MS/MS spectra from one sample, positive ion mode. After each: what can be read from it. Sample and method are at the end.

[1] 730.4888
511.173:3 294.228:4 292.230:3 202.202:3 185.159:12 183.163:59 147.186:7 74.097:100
By mass alone: 74.097 C4H12N+. Formula candidates: C42H68NO9+ (score 0.52, explains 64%). If right, neutral C42H67NO9, [M+H]+. Retention 7.8 min.

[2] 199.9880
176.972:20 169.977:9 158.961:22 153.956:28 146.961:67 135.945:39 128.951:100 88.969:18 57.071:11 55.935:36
Reads as inorganic or metal-containing ion. (p = 0.80). Retention 7.8 min.

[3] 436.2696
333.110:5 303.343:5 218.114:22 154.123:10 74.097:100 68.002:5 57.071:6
Ion formula probably C24H38NO6+. (p = 0.57). Retention 7.8 min.
Fragment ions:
- m/z 57.071 C4H9+
- m/z 74.097 C4H12N+
- m/z 154.123 C9H16NO+

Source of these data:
Source given for the study: environmental samples
Acquired on: Q Exactive HF
Preparation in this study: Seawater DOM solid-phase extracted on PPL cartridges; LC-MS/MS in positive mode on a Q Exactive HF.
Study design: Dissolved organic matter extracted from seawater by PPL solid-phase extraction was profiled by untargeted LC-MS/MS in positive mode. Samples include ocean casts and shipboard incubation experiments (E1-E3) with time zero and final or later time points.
Extract: PPL solid-phase extraction
Setting: incubation experiment E2
Method: LC-MS/MS positive mode, Q Exactive HF
Material: seawater dissolved organic matter
Data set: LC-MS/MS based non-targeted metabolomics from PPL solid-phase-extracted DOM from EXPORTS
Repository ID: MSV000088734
